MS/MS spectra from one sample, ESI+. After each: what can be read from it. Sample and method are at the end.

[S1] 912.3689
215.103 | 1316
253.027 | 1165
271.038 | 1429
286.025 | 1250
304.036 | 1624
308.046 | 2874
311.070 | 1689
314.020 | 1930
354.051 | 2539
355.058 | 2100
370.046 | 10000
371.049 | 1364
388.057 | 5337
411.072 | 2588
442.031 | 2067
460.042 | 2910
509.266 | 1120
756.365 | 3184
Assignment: No formula scored well. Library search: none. RT 445 s.

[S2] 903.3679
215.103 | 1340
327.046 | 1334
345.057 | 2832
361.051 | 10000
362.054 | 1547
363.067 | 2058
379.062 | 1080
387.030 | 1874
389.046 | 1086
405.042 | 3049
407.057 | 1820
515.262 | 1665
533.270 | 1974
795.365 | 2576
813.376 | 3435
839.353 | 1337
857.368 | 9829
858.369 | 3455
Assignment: Tentative composition C54H56NaO11+. RT 444 s.
Fragment ions: 379.062 = C15H16NaO10+; 405.042 = C16H14NaO11+; 515.262 = C27H40NaO8+; 533.270 = C36H37O4+; 795.365 = C52H52NaO6+; 857.368 = C53H54NaO9+

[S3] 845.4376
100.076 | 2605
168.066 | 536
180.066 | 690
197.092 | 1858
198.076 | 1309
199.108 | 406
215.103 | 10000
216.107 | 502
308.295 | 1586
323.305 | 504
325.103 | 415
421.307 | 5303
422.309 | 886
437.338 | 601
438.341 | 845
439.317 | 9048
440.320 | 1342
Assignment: Fragments with one fitting formula: 168.066 C8H10NO3+, 100.076 C5H10NO+. No formula scored well. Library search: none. RT 432 s.

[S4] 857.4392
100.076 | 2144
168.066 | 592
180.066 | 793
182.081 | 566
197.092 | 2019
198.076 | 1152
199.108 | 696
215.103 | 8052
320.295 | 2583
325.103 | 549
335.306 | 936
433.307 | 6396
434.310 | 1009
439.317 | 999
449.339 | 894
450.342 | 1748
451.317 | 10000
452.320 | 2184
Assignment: Fragments with one fitting formula: 168.066 C8H10NO3+, 100.076 C5H10NO+. No formula scored well. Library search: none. RT 428 s.

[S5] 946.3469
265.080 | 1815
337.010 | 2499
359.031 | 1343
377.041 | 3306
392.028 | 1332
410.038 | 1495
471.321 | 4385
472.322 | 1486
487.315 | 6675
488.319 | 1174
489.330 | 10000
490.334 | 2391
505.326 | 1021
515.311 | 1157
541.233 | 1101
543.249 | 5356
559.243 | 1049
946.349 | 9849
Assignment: No formula scored well. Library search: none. RT 431 s.

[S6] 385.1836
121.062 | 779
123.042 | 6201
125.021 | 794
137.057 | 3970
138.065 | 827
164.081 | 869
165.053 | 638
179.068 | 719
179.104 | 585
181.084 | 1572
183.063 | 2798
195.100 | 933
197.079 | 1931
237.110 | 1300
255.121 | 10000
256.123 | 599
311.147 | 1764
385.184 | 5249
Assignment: Tentative composition C17H30NaO8+. RT 619 s.
Fragment ions: 121.062 = C6H10NaO+; 123.042 = C5H8NaO2+; 125.021 = C4H6NaO3+; 137.057 = C6H10NaO2+; 165.053 = C7H10NaO3+; 179.068 = C8H12NaO3+; 179.104 = C9H16NaO2+; 181.084 = C8H14NaO3+; 183.063 = C7H12NaO4+; 195.100 = C9H16NaO3+; 197.079 = C8H14NaO4+; 237.110 = C11H18NaO4+; 255.121 = C11H20NaO5+; 311.147 = C14H24NaO6+; 385.184 = C17H30NaO8+ precursor

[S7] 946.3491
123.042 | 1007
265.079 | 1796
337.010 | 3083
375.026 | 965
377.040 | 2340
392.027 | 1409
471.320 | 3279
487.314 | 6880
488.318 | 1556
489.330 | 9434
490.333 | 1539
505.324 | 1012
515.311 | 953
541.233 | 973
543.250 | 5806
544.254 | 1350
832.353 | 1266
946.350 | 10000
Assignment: No formula scored well. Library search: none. RT 430 s.

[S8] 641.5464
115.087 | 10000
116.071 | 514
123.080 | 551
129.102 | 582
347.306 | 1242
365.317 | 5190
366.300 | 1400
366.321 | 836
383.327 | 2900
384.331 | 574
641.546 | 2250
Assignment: C37H73N2O6+; most likely C37H72N2O6 as [M+H]+. No structure assigned. Class: Carboxylic acids and derivatives. RT 507 s.
Possible structures for C37H72N2O6 [M+H]+ (probability): CC(C)CCCCCCCCCCCC(CC(=O)NC(CCCN)C(=O)O)OC(=O)CC(O)CCCCCCCCCC(C)C (in silico) (0.12); CC(C)CCCCCCCCCCCC(O)CC(=O)NC(CCCN)C(=O)OC(CCCCCCCCCC(C)C)CC(=O)O (in silico) (0.04); none of these (0.84)
Fragment ions: 115.087 = C5H11N2O+; 116.071 = C5H10NO2+; 123.080 = C8H11O+; 129.102 = C6H13N2O+; 347.306 = C22H39N2O+; 365.317 = C22H41N2O2+; 366.300 = C22H40NO3+; 383.327 = C22H43N2O3+; 641.546 = C37H73N2O6+ precursor

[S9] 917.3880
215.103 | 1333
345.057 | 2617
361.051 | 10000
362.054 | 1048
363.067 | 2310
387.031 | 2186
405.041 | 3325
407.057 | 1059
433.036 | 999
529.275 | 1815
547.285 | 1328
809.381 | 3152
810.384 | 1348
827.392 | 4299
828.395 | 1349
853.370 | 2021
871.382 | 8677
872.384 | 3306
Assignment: Neutral losses: CH2O2 to 871.382. No formula scored well. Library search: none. RT 456 s.

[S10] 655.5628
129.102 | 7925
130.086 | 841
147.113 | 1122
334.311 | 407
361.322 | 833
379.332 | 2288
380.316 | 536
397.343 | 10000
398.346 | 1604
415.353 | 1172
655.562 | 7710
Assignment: Tentative formulas, best first: C38H75N2O6+ (score 0.72, explains 76%). Under C38H75N2O6+: fragments: 415.353 C23H47N2O4+, 397.343 C23H45N2O3+, 380.316 C23H42NO3+, 379.332 C23H43N2O2+, 334.311 C22H40NO+, 147.113 C6H15N2O2+, 130.086 C6H12NO2+, 129.102 C6H13N2O+. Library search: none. RT 503 s.

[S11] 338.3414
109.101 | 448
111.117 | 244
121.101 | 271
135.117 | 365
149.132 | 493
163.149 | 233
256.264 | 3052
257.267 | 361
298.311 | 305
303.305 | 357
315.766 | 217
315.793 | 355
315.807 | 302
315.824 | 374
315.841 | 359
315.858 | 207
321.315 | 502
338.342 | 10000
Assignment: C22H44NO+; most likely C22H43NO as [M+H]+. No structure assigned. RT 526 s.
Fragment ions: 109.101 = C8H13+; 111.117 = C8H15+; 121.101 = C9H13+; 135.117 = C10H15+; 149.132 = C11H17+; 163.149 = C12H19+; 256.264 = C16H34NO+; 298.311 = C19H40NO+; 303.305 = C22H39+; 321.315 = C22H41O+; 338.342 = C22H44NO+ precursor

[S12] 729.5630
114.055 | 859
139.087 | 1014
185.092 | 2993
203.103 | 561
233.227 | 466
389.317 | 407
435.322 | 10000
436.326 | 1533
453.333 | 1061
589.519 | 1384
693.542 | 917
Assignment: Fragments with one fitting formula: 139.087 C7H11N2O+, 114.055 C5H8NO2+. No formula scored well. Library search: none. RT 505 s.

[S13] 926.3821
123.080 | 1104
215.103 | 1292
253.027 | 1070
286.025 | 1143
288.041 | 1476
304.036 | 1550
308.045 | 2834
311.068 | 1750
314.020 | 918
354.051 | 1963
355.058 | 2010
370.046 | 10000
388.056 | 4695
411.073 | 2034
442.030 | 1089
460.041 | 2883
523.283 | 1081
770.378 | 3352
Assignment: Fragments with one fitting formula: 123.080 C8H11O+. No formula scored well. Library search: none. RT 461 s.

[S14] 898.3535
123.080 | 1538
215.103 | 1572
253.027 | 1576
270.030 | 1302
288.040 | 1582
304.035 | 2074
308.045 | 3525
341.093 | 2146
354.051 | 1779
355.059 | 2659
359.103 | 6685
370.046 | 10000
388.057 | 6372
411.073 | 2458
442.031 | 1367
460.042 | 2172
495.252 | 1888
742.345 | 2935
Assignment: Fragments with one fitting formula: 123.080 C8H11O+. No formula scored well. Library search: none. RT 446 s.

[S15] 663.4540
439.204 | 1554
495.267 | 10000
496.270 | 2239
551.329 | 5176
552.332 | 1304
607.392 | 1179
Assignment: [M+H]+ of C42H63O4P, probably Tris(2,4-di-tert-butylphenyl)phosphate, CC(C)(C)c1ccc(OP(=O)(Oc2ccc(C(C)(C)C)cc2C(C)(C)C)Oc2ccc(C(C)(C)C)cc2C(C)(C)C)c(C(C)(C)C)c1. Class: Organic phosphoric acids and derivatives. RT 515 s.
Possible structures for C42H63O4P [M+H]+ (probability): Tris(2,4-di-tert-butylphenyl)phosphate, CC(C)(C)c1ccc(OP(=O)(Oc2ccc(C(C)(C)C)cc2C(C)(C)C)Oc2ccc(C(C)(C)C)cc2C(C)(C)C)c(C(C)(C)C)c1 (0.83); none of these (0.17)
Fragment ions: 439.204 = C26H32O4P+; 495.267 = C30H40O4P+; 551.329 = C34H48O4P+; 607.392 = C38H56O4P+

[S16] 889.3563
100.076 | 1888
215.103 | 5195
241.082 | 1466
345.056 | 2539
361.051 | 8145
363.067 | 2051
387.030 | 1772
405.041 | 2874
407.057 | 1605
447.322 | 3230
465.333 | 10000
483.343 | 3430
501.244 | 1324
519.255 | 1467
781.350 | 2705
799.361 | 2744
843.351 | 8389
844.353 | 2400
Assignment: Neutral losses: CH2O2 to 843.351. Fragments with one fitting formula: 100.076 C5H10NO+. No formula scored well. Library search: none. RT 424 s.

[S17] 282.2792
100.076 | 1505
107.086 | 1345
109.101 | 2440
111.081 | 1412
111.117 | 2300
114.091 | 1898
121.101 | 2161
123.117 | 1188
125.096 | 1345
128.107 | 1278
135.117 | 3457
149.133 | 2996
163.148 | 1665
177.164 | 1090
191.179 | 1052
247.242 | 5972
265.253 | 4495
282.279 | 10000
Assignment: Tentatively the lipid FA 18:1 amide (C18H35NO, [M+H]+). RT 493 s.
Fragment ions: 100.076 = C5H10NO+; 107.086 = C8H11+; 109.101 = C8H13+; 111.081 = C7H11O+; 111.117 = C8H15+; 114.091 = C6H12NO+; 121.101 = C9H13+; 123.117 = C9H15+; 125.096 = C8H13O+; 128.107 = C7H14NO+; 135.117 = C10H15+; 149.133 = C11H17+; 247.242 = C18H31+; 265.253 = C18H33O+; 282.279 = C18H36NO+ precursor

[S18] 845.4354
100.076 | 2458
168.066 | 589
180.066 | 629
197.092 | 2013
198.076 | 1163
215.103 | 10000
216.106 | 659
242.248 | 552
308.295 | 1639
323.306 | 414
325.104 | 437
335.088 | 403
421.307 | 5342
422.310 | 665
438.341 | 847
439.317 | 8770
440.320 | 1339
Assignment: Fragments with one fitting formula: 168.066 C8H10NO3+, 100.076 C5H10NO+. No formula scored well. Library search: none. RT 434 s.

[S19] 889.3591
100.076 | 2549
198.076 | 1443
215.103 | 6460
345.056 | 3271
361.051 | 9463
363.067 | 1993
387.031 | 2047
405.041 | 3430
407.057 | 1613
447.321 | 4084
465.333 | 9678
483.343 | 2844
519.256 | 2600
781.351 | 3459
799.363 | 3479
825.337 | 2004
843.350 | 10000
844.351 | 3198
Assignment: Fragments with one fitting formula: 100.076 C5H10NO+. No formula scored well. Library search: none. RT 434 s.

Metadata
Source: Herbiconiux sp. YR403
Mass spectrometer: Q Exactive
This injection: extract: methanol-water (1:1); medium: R2A; material: culture supernatant; strain: Herbiconiux sp. YR403; method: C18 reverse phase, positive mode, Q Exactive
Study: Populus trees 153 microbial isolates
Accession: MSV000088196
